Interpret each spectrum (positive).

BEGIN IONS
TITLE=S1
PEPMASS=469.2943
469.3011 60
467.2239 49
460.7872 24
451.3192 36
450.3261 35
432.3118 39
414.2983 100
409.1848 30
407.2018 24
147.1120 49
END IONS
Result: Tentative composition C27H42NaO5+. Another ion of the same compound would help confirm this. Much of the strong signal is not assigned to this ion. RT = 296 s

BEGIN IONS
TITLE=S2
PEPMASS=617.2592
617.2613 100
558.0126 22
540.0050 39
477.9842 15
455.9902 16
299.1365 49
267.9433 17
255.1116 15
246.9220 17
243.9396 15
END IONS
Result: Tentative composition C33H37N4O8+. This scan alone may not settle the call. Much of the strong signal is not assigned to this ion. RT = 299 s

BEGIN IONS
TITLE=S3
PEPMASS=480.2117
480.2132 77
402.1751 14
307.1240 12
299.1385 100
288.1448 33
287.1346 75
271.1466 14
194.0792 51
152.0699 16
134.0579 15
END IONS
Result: Ranked ion formulas (unconfirmed): C26H30N3O6+, score 0.11. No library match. RT = 299 s

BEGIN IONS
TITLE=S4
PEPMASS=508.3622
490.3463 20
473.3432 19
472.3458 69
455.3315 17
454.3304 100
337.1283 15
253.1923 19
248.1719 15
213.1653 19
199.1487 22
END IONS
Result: Tentative composition C29H50NO6+. This scan alone may not settle the call. RT = 304 s

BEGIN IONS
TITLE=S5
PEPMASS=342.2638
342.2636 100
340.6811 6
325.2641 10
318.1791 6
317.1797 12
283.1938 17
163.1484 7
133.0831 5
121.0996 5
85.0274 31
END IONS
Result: Tentative composition C19H36NO4+. RT = 307 s

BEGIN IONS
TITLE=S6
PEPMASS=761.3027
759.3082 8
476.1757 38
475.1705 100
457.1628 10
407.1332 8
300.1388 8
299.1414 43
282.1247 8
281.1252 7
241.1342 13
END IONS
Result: Tentative composition C39H45N4O12+. Likely class: Tetrapyrroles and derivatives. RT = 311 s.
Structure candidates for C39H44N4O12 [M+H]+, most likely first: Bilirubin glucuronide, C=CC1=C(C)C(=Cc2[nH]c(Cc3[nH]c(C=C4NC(=O)C(C)=C4C=C)c(C)c3CCC(=O)O)c(CCC(=O)OC3OC(C(=O)O)C(O)C(O)C3O)c2C)NC1=O: 0.15 | mono(glucosyluronic acid)bilirubin, C=CC1=C(C)C(=Cc2[nH]c(Cc3[nH]c(C=C4NC(=O)C(C)=C4C=C)c(C)c3CCC(=O)OC3OC(C(=O)O)C(O)C(O)C3O)c(CCC(=O)O)c2C)NC1=O: 0.11 | C=CC1=C(C)C(=CC2=NC(Cc3[nH]c(C=C4NC(=O)C(C)=C4C=C)c(C)c3CCC(=O)OC3OC(C(=O)O)C(O)C(O)C3O)C(CCC(=O)O)=C2C)NC1=O: 0.09 | C=CC1=C(C)C(=Cc2[nH]c(Cc3[nH]c(C=C4NC(=O)C(C)=C4C=C)c(C)c3CCC(=O)O)c(CCC(=O)OC3C(O)OC(C(=O)O)C(O)C3O)c2C)NC1=O: 0.06 | other: 0.59
Fragment ions: 241.1342: C15H17N2O+ | 299.1414: C22H19O+ | 457.1628: C28H25O6+ | 475.1705: C23H27N2O9+

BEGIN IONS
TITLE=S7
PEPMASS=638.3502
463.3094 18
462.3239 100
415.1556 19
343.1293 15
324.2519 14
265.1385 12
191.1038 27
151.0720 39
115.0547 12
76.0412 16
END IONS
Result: By mass alone: 115.0547 C9H7+. Formula: undetermined. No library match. RT = 314 s

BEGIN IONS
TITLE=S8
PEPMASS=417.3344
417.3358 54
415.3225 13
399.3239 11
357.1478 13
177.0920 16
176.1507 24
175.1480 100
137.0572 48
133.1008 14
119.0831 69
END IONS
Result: Tentative composition C27H45O3+. RT = 330 s

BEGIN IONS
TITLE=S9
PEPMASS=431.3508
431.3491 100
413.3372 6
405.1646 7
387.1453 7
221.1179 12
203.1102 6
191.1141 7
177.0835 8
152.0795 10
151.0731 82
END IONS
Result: Tentative composition C28H47O3+. RT = 337 s

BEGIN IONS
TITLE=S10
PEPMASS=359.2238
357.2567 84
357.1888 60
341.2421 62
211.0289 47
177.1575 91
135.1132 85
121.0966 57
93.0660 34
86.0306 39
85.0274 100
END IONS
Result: Tentative composition C22H31O4+. This scan alone may not settle the call. RT = 345 s

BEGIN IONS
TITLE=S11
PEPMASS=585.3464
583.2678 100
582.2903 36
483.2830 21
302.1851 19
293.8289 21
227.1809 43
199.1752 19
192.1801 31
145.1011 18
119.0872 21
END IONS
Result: By mass alone: 145.1011 C11H13+. Formula: undetermined. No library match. RT = 346 s

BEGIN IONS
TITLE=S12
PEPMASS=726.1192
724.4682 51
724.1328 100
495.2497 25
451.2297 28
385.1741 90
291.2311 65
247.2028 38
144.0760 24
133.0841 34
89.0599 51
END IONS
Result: By mass alone: 144.0760 C5H10N3O2+, 89.0599 C4H9O2+. Commonly read as 89.0599 (polyethylene glycol unit), though other structures fit. Formula: undetermined. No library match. RT = 369 s

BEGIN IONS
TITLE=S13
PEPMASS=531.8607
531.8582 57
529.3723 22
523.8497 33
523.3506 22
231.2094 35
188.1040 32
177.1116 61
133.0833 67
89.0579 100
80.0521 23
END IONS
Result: Formula: undetermined. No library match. RT = 389 s

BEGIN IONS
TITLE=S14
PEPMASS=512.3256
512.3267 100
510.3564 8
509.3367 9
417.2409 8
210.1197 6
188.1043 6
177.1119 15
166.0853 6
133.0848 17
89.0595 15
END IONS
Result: By mass alone: 89.0595 C4H9O2+. Commonly read as 89.0595 (polyethylene glycol unit), though other structures fit. Formula: undetermined. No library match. RT = 390 s

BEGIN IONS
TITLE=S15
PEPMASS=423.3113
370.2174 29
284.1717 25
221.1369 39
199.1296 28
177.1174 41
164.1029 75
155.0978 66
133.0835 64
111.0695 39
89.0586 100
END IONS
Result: Tentative composition C25H43O5+. This scan alone may not settle the call. RT = 447 s

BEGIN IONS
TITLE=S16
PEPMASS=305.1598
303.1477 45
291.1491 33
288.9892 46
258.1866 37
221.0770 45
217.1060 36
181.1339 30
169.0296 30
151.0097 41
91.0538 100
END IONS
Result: By mass alone: 91.0538 C7H7+. Commonly read as 91.0538 (benzyl or tropylium), though other structures fit. Formula: undetermined. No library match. RT = 574 s

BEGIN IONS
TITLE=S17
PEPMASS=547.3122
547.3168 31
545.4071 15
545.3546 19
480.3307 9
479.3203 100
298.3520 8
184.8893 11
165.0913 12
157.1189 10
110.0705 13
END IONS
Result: By mass alone: 110.0705 C5H8N3+. Formula: undetermined. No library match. RT = 576 s

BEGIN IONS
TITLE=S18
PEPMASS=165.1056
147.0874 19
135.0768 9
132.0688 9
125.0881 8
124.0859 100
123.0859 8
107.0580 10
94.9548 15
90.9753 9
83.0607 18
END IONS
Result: Formula: undetermined. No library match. RT = 613 s

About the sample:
Source: Homo sapiens
Mass spectrometer: maXis
Study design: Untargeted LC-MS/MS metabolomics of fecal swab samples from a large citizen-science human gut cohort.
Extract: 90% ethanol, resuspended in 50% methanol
Clinical group: unhealthy (not otherwise specified)
Material: feces
Dataset: AmericanGut3K dataset
